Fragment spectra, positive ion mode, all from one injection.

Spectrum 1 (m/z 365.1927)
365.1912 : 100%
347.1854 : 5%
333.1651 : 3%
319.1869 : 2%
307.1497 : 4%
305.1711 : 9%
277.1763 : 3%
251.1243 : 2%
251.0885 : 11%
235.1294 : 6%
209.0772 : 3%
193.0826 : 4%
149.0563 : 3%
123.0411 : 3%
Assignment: Ion C18H30NaO6+, likely [M+Na]+ of C18H30O6; structure open. Retention 6.9 min.
Peaks:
- 365.1912 C18H30NaO6+ (precursor)
- 333.1651 C17H26NaO5+ (loss of CH4O)
- 319.1869 C17H28NaO4+ (loss of CH2O2)
- 307.1497 C15H24NaO5+ (loss of C3H6O)
- 305.1711 C16H26NaO4+ (loss of C2H4O2)
- 277.1763 C15H26NaO3+ (loss of C3H4O3)
- 251.1243 C12H20NaO4+
- 251.0885 C11H16NaO5+
- 235.1294 C12H20NaO3+
- 209.0772 C9H14NaO4+
- 193.0826 C9H14NaO3+
- 149.0563 C7H10NaO2+
- 123.0411 C5H8NaO2+

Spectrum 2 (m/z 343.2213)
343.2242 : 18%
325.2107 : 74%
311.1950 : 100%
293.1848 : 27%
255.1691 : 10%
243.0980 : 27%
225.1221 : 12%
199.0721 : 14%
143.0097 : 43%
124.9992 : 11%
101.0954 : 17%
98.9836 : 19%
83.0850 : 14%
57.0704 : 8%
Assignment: Best ion formula, uncertain: C17H31N2O5+. This ion alone may not settle the call. Retention 7.3 min.
Peaks:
- 343.2242 C17H31N2O5+ (precursor)
- 325.2107 C17H29N2O4+ (loss of H2O)
- 311.1950 C16H27N2O4+ (loss of CH4O)
- 293.1848 C16H25N2O3+ (loss of CH6O2)
- 255.1691 C13H23N2O3+ (loss of C4H8O2)
- 225.1221 C11H17N2O3+
- 101.0954 C6H13O+
- 83.0850 C6H11+
- 57.0704 C4H9+

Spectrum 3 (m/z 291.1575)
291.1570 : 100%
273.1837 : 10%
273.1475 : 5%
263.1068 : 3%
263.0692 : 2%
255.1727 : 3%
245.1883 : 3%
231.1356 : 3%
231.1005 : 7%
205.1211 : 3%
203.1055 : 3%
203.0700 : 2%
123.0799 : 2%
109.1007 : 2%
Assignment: Best ion formula, uncertain: C17H23O4+. Retention 7.1 min.
Peaks:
- 291.1570 C17H23O4+ (precursor)
- 273.1475 C17H21O3+ (loss of H2O)
- 231.1005 C14H15O3+ (loss of C3H8O)
- 205.1211 C13H17O2+ (loss of C4H6O2)
- 203.1055 C13H15O2+ (loss of C4H8O2)
- 203.0700 C12H11O3+ (loss of C5H12O)
- 123.0799 C8H11O+
- 109.1007 C8H13+

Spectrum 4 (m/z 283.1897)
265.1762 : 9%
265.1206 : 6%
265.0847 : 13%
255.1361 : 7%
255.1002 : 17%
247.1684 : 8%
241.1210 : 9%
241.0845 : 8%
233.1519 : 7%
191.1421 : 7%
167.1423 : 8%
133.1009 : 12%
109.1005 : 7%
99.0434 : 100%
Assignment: Ion C16H27O4+, likely [M+H]+ of C16H26O4; structure open. Retention 7.2 min.
Peaks:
- 247.1684 C16H23O2+ (loss of 2 H2O)
- 233.1519 C15H21O2+ (loss of CH6O2)
- 191.1421 C13H19O+ (loss of C3H8O3)
- 167.1423 C11H19O+
- 133.1009 C10H13+
- 109.1005 C8H13+
- 99.0434 C5H7O2+

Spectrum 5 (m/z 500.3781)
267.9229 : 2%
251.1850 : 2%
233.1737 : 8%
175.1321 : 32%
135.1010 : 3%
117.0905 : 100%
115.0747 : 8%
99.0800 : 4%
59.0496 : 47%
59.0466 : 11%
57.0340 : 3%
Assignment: Likely PPG (8), CC(O)COC(C)COC(C)COC(C)COC(C)COC(C)COC(C)COC(C)CO (C24H50O9, [M+NH4]+). Class: Organooxygen compounds. Retention 7.1 min.
Peaks:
- 233.1737 C12H25O4+
- 175.1321 C9H19O3+
- 117.0905 C6H13O2+
- 115.0747 C6H11O2+
- 99.0800 C6H11O+
- 59.0496 C3H7O+
Chance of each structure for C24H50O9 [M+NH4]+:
- PPG (8), CC(O)COC(C)COC(C)COC(C)COC(C)COC(C)COC(C)COC(C)CO, p=85%
- not listed, p=15%

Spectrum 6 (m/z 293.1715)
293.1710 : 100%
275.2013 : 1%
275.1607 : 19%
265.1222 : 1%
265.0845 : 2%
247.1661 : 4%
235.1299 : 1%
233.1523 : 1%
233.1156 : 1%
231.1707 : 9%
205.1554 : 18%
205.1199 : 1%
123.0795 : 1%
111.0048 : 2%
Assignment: Best ion formula, uncertain: C15H26NaO4+. May be an in-source fragment. Retention 6.7 min.
Peaks:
- 293.1710 C15H26NaO4+ (precursor)
- 275.1607 C15H24NaO3+ (loss of H2O)
- 247.1661 C14H24NaO2+ (loss of CH2O2)
- 235.1299 C12H20NaO3+ (loss of C3H6O)
- 231.1707 C14H24NaO+ (loss of CH2O3)
- 205.1554 C12H22NaO+ (loss of C3H4O3)
- 123.0795 C8H11O+
- 111.0048 C3H4NaO3+

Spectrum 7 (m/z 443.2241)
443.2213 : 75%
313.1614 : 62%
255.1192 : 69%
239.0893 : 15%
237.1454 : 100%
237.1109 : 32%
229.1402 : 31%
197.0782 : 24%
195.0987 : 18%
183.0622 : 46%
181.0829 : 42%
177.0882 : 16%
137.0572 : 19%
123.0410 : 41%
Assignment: Ion C20H36NaO9+, likely [M+Na]+ of C20H36O9; structure open. Retention 6.9 min.
Peaks:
- 443.2213 C20H36NaO9+ (precursor)
- 313.1614 C14H26NaO6+
- 255.1192 C11H20NaO5+
- 237.1454 C12H22NaO3+
- 237.1109 C13H17O4+
- 229.1402 C10H22NaO4+
- 197.0782 C8H14NaO4+
- 195.0987 C9H16NaO3+
- 183.0622 C7H12NaO4+
- 181.0829 C8H14NaO3+
- 177.0882 C9H14NaO2+
- 137.0572 C6H10NaO2+
- 123.0410 C5H8NaO2+

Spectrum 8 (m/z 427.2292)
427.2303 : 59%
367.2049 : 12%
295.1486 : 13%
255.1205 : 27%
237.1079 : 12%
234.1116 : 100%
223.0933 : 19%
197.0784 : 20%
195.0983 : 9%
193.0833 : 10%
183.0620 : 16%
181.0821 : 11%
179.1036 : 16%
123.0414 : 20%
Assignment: The ion is C20H36NaO8+. This scan alone may not settle the call. Retention 7.0 min.

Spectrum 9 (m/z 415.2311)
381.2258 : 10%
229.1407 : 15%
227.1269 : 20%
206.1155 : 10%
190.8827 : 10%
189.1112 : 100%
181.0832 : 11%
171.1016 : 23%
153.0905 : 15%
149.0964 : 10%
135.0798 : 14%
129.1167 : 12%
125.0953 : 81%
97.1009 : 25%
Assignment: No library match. Ranked ion formulas (unconfirmed): C21H35O8+, score 0.54. If right, neutral C21H34O8, [M+H]+. Under C21H35O8+: fragments: 227.1269 C12H19O4+, 189.1112 C9H17O4+, 171.1016 C9H15O3+, 153.0905 C9H13O2+, 149.0964 C10H13O+, 135.0798 C9H11O+, 125.0953 C8H13O+, 97.1009 C7H13+. Retention 6.8 min.

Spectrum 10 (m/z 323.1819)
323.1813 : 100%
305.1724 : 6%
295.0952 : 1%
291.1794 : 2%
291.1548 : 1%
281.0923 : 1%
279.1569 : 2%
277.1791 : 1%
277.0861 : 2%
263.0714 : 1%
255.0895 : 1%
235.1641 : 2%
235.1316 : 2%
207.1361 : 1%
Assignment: Best ion formula, uncertain: C16H28NaO5+. This scan alone may not settle the call. Retention 6.9 min.

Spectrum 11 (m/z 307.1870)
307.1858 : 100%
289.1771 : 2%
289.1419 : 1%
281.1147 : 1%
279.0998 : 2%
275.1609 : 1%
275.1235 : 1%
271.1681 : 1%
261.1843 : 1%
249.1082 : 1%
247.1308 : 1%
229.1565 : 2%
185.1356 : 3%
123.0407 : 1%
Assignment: Best ion formula, uncertain: C16H28NaO4+. Retention 6.8 min.

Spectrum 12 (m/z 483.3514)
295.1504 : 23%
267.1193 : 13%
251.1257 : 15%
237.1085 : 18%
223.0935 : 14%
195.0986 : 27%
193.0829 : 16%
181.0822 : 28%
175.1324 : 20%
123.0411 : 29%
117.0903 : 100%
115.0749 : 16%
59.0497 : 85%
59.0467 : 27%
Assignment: Tentatively PPG (8), CC(O)COC(C)COC(C)COC(C)COC(C)COC(C)COC(C)COC(C)CO (C24H50O9, [M+H]+). Retention 7.2 min.

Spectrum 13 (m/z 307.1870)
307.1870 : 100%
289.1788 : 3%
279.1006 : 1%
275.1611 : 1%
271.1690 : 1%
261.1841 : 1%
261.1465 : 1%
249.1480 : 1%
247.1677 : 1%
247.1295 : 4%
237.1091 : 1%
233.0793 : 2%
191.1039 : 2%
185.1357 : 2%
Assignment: Best ion formula, uncertain: C16H28NaO4+. May be an in-source fragment. Retention 7.2 min.

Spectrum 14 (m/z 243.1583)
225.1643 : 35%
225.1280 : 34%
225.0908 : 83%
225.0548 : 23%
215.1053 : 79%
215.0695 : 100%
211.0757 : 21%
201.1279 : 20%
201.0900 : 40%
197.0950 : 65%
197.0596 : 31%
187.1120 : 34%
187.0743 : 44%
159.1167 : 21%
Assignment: The ion is C13H23O4+. This ion alone may not settle the call. Retention 6.8 min.

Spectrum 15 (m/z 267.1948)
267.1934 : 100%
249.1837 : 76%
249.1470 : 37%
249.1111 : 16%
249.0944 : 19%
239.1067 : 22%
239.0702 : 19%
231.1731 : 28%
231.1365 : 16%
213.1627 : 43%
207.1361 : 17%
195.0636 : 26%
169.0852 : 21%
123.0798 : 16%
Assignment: Ion C16H27O3+, likely [M+H]+ of C16H26O3; structure open. Retention 7.2 min.
Peaks:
- 267.1934 C16H27O3+ (precursor)
- 249.1837 C16H25O2+ (loss of H2O)
- 231.1731 C16H23O+ (loss of 2 H2O)
- 213.1627 C16H21+ (loss of 3 H2O)
- 169.0852 C9H13O3+ (loss of C7H14)
- 123.0798 C8H11O+

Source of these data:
Source given for the study: environmental samples
Mass spectrometer: LTQ Orbitrap Elite
Study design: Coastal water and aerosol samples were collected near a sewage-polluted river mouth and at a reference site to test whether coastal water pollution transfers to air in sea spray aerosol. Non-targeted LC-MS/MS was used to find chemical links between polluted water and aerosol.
Material: sea spray aerosol on filter
Study: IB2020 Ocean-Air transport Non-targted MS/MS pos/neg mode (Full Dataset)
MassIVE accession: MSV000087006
